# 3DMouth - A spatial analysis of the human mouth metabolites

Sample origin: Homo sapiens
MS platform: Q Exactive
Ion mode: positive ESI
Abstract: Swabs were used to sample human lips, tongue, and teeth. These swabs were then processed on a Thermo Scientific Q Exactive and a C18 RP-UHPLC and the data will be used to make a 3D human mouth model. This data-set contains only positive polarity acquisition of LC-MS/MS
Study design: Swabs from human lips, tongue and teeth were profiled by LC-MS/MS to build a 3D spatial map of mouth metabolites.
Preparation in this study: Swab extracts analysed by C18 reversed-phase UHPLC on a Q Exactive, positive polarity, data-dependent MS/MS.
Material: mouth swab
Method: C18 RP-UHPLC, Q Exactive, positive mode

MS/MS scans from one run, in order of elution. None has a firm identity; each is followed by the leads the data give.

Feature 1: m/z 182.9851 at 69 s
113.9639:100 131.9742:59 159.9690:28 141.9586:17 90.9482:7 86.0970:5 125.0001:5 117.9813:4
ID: Reads as inorganic or metal-containing ion. Confidence 0.80.

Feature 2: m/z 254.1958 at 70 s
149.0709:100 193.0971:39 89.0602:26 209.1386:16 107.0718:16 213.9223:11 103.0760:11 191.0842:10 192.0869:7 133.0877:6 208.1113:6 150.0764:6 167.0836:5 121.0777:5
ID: Mass differences fit C2H7N to 209.1386. Best ion formula, uncertain: C11H28NO5+. A better scan would help confirm this. Much of the strong signal is not assigned to this ion.

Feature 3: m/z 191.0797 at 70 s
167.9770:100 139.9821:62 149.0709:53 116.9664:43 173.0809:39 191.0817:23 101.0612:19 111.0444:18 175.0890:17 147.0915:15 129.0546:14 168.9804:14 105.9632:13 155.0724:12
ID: Fragments with one fitting formula: 147.0915 C9H11N2+, 111.0444 C6H7O2+.

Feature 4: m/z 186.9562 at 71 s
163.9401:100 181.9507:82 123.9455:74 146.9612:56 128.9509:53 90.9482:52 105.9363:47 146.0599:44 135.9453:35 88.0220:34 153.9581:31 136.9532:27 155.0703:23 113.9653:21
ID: Reads as inorganic or metal-containing ion. Confidence 0.80.

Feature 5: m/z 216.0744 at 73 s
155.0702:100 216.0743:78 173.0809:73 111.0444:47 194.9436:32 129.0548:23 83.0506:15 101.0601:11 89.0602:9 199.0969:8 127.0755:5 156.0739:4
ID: The ion is C9H11N3NaO2+. Another ion of the same compound would help confirm this.

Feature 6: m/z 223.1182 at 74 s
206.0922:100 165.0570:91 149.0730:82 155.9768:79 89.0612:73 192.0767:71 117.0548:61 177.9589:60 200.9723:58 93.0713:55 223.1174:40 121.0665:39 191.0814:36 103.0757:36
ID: Best ion formula, uncertain: C9H19O6+. A better scan would help confirm this. Much of the strong signal is not assigned to this ion.

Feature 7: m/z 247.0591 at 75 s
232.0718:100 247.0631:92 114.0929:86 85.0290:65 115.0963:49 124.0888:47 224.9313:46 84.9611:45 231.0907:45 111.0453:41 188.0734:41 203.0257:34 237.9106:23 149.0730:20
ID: Fragments with one fitting formula: 85.0290 C4H5O2+.

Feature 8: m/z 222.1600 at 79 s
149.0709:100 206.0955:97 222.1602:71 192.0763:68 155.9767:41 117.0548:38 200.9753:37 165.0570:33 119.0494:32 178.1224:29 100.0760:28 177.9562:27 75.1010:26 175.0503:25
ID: C12H20N3O+; most likely C12H19N3O as [M+H]+. No structure assigned. Much of the strong signal is not assigned to this ion.

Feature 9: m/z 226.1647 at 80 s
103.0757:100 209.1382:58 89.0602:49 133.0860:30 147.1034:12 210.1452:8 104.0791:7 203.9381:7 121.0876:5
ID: Mass differences fit NH3 to 209.1382. Likely COCCOCCOCCOCCO (C9H20O5, [M+NH4]+). Class: Organooxygen compounds. Confidence 0.81.
Chance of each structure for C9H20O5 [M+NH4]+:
- 81% COCCOCCOCCOCCO
- 19% none of these

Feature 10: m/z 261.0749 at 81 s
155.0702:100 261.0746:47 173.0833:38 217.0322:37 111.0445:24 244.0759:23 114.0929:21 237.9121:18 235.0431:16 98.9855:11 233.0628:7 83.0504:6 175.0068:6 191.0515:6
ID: Fragments with one fitting formula: 111.0445 C6H7O2+.

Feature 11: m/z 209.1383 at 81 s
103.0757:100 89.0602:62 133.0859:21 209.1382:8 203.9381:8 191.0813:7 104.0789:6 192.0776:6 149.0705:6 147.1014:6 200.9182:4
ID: Likely COCCOCCOCCOCCO (C9H20O5, [M+H]+). Class: Organooxygen compounds. Confidence 0.74.
Chance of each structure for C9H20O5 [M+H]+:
- 74% COCCOCCOCCOCCO
- 26% none of these

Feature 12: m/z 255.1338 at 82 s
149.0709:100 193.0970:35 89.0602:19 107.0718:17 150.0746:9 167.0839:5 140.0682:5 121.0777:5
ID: Assigned ions: 193.0970 C10H13N2O2+, 149.0709 C8H9N2O+, 89.0602 C4H9O2+. [M+H]+ of C12H18N2O4; a weak lead is Cc1ccc(NC(=O)OCCOCCO)cc1N or something close to it. Class: Benzene and substituted derivatives. Confidence 0.51.
Chance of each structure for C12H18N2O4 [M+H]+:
- 39% Cc1ccc(NC(=O)OCCOCCO)cc1N
- 21% Cc1ccc(N)cc1NC(=O)OCCOCCO
- 15% Cc1c(N)cccc1NC(=O)OCCOCCO
- 25% none of these

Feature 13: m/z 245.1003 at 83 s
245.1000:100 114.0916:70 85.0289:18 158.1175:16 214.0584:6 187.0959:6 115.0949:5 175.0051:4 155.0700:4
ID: Best ion formula, uncertain: C10H14N4NaO2+. A better scan would help confirm this. Confidence 0.74.

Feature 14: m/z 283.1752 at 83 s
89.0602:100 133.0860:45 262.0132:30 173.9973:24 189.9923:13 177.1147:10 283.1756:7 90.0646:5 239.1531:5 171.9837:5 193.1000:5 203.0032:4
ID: Tentatively Hexaethylene glycol, OCCOCCOCCOCCOCCOCCO (C12H26O7, [M+H]+). Class: Organooxygen compounds. Confidence 0.69.
Chance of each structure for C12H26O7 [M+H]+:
- 69% Hexaethylene glycol, OCCOCCOCCOCCOCCOCCO
- 31% none of these

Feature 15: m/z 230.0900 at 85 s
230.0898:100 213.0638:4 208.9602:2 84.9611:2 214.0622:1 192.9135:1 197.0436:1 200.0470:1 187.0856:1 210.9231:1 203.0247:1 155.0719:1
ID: Mass differences fit NH3 to 213.0638, HNCO to 187.0856. The ion is C10H13N3NaO2+. Another ion of the same compound would help confirm this.
